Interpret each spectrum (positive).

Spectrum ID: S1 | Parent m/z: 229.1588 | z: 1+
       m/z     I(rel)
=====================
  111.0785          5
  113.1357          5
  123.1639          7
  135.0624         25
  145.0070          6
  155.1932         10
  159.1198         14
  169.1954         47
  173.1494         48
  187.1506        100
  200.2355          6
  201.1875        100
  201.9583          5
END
The ion is C16H21O+. This scan alone may not settle the call. Some main peaks are unassigned, so the spectrum may be mixed. RT = 621 s

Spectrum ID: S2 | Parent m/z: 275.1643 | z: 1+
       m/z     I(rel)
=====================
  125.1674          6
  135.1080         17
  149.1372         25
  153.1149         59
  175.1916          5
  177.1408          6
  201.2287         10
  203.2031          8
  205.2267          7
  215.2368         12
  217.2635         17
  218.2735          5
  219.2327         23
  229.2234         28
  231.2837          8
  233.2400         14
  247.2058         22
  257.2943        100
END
The ion is C17H23O3+. This scan alone may not settle the call. Some main peaks are unassigned, so the spectrum may be mixed. RT = 624 s

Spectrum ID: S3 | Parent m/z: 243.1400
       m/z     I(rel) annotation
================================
  135.0803          6  C9H11O+
  145.0647          5  C10H9O+
  149.0594          4  C9H9O2+
  159.0803         11 C11H11O+
  173.0958          9 C12H13O+
  187.1115         24 C13H15O+
  197.0957          3 C14H13O+
  201.1271         13 C14H17O+
  215.1058          8 C14H15O2+
  215.1429         71 C15H19O+
  225.1269          6 C16H17O+
  243.1377        100 precursor
END
Likely formula C16H18O2 ([M+H]+, ion C16H19O2+). (p = 0.78). RT = 625 s

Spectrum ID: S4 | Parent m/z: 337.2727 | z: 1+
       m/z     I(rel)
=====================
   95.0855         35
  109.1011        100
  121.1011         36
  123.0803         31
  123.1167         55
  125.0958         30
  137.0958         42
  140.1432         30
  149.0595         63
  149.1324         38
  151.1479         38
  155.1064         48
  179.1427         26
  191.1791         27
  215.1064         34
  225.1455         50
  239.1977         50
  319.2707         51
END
Low-mass fragments fit 151.1479 C11H19+, 149.1324 C11H17+, 123.1167 C9H15+, 121.1011 C9H13+, 109.1011 C8H13+, 95.0855 C7H11+. No formula scored well. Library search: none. RT = 631 s

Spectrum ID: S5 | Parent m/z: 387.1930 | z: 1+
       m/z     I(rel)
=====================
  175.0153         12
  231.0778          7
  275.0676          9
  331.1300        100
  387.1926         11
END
Neutral losses: C4H8 to 331.1300. Tentative formulas, best first: C19H32O6P+ 0.26. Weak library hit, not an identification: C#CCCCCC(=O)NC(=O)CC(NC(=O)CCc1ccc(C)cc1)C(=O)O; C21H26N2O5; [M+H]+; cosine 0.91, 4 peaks. RT = 633 s

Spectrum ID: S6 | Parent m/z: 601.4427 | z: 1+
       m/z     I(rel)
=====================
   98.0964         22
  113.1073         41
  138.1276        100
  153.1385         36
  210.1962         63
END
Low-mass fragments fit 153.1385 C9H17N2+, 138.1276 C9H16N+, 113.1073 C6H13N2+, 98.0964 C6H12N+. No formula scored well. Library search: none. RT = 635 s

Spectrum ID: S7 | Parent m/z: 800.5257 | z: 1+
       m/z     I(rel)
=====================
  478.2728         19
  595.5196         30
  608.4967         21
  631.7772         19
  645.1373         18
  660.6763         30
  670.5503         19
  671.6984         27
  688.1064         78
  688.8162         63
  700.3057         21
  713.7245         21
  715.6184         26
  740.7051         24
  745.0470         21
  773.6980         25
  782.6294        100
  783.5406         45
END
Best ion formula, uncertain: C42H70N7O8+. This ion alone may not settle the call. Some main peaks are unassigned, so the spectrum may be mixed. RT = 637 s

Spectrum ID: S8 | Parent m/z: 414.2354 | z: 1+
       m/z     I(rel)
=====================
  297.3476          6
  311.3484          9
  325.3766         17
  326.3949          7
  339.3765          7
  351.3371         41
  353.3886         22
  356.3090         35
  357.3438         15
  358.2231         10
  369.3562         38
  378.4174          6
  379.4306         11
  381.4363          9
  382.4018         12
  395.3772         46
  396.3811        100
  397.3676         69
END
Best ion formula, uncertain: C21H33N3NaO4+. This ion alone may not settle the call. RT = 638 s

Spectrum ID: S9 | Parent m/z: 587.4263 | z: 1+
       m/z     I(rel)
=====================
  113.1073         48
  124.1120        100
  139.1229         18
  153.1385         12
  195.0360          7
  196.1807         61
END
Low-mass fragments fit 153.1385 C9H17N2+, 139.1229 C8H15N2+, 124.1120 C8H14N+, 113.1073 C6H13N2+. No formula scored well. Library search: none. RT = 638 s

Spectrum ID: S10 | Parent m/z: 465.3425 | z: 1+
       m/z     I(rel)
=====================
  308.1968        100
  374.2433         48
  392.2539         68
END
Tentative formulas, best first: C25H45N4O4+ 0.32. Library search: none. RT = 640 s

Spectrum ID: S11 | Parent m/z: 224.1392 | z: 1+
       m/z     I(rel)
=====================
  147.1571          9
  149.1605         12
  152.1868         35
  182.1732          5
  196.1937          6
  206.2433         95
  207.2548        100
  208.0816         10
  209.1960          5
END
The ion is C11H18N3O2+. This scan alone may not settle the call. Some main peaks are unassigned, so the spectrum may be mixed. RT = 645 s

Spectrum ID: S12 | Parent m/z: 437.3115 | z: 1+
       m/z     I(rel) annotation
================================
  308.1966         78 C16H26N3O3+
  374.2432         47 C21H32N3O3+
  392.2537        100 C21H34N3O4+
END
Best ion formula, uncertain: C23H41N4O4+. (p = 0.54). RT = 648 s

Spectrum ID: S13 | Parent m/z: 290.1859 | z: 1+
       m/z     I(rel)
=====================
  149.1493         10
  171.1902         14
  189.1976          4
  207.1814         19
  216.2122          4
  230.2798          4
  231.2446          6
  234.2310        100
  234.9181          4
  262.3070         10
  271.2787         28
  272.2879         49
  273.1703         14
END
Best ion formula, uncertain: C16H24N3O2+. This scan alone may not settle the call. Some main peaks are unassigned, so the spectrum may be mixed. RT = 651 s

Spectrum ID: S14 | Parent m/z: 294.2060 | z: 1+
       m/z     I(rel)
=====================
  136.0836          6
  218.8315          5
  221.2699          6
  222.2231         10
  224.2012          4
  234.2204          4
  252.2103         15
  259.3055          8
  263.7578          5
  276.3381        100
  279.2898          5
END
Best ion formula, uncertain: C17H28NO3+. Some main peaks are unassigned, so the spectrum may be mixed. RT = 652 s

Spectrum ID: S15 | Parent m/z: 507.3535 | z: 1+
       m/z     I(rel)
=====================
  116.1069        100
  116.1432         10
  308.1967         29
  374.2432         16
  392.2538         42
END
Low-mass fragments fit 116.1432 C7H18N+. Tentative formulas, best first: C27H47N4O5+ 0.14. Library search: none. RT = 652 s

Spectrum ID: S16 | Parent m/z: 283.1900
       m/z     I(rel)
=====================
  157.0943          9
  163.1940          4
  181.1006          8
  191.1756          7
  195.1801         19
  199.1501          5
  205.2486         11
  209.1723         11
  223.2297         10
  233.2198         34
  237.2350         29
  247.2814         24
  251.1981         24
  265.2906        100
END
Best ion formula, uncertain: C16H27O4+. This scan alone may not settle the call. Some main peaks are unassigned, so the spectrum may be mixed. RT = 658 s

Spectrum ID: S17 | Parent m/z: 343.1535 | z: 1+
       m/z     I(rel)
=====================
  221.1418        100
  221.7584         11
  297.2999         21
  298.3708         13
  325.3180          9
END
The ion is C20H23O5+. This scan alone may not settle the call. Some main peaks are unassigned, so the spectrum may be mixed. RT = 666 s

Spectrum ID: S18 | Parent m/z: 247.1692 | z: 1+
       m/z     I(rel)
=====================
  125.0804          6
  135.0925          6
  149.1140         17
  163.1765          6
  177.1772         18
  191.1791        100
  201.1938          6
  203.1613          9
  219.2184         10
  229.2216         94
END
The ion is C16H23O2+. This scan alone may not settle the call. Some main peaks are unassigned, so the spectrum may be mixed. RT = 668 s

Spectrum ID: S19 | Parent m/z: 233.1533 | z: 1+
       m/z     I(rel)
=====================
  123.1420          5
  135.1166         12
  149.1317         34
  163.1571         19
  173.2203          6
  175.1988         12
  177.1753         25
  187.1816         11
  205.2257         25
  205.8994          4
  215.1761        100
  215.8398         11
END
The ion is C15H21O2+. This scan alone may not settle the call. Some main peaks are unassigned, so the spectrum may be mixed. RT = 674 s

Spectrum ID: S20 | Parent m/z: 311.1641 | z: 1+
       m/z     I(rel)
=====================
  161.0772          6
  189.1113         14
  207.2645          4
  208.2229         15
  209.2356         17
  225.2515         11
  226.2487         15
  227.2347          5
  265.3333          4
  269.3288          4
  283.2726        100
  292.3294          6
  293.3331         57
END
The ion is C20H23O3+. This scan alone may not settle the call. Some main peaks are unassigned, so the spectrum may be mixed. RT = 674 s

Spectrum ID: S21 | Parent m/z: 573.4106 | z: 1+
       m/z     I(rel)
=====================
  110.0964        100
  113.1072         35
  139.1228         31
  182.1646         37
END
Low-mass fragments fit 139.1228 C8H15N2+, 113.1072 C6H13N2+, 110.0964 C7H12N+. No formula scored well. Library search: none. RT = 674 s

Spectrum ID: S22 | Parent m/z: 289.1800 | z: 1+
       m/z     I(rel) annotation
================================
  121.1012          1   C9H13+
  135.0803          3  C9H11O+
  139.1116          2  C9H15O+
  149.0595         14  C9H9O2+
  167.1065          3 C10H15O2+
  175.1115          2 C12H15O+
  187.1115          2 C13H15O+
  201.1272          2 C14H17O+
  203.1425          2 C14H19O+
  205.1211          3 C13H17O2+
  215.1424          1 C15H19O+
  216.1141          1
  231.1374          1 C15H19O2+
  232.1080          2
  233.1167          3 C14H17O3+
  243.1740         11 C17H23O+
  271.1689         25 C18H23O2+
  289.1783        100 precursor
END
The ion is C18H25O3+. This scan alone may not settle the call. (p = 0.93). RT = 678 s

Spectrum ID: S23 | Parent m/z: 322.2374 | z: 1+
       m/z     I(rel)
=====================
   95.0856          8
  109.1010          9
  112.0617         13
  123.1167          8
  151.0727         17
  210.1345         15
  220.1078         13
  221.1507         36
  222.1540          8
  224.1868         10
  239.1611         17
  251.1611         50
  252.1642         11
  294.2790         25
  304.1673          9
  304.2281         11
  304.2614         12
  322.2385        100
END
Best ion formula, uncertain: C19H32NO3+. This scan alone may not settle the call. RT = 681 s

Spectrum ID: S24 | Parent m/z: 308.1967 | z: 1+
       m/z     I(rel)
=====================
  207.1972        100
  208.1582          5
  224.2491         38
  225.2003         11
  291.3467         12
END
Likely formula C16H25N3O3 ([M+H]+, ion C16H26N3O3+). This scan alone may not settle the call. (p = 0.91). RT = 683 s

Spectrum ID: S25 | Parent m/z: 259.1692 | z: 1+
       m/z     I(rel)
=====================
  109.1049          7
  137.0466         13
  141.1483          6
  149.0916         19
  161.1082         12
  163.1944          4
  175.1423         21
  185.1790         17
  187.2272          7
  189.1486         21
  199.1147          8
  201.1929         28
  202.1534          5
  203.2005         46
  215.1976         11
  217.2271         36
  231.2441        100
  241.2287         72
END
The ion is C17H23O2+. This scan alone may not settle the call. Some main peaks are unassigned, so the spectrum may be mixed. RT = 684 s

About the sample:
Species: Homo sapiens
MS platform: LTQ Orbitrap Velos
Time: 24 h
Method: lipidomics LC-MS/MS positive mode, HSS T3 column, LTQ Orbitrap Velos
Material: primary human airway epithelial cells
Treatment: mock infection
Project: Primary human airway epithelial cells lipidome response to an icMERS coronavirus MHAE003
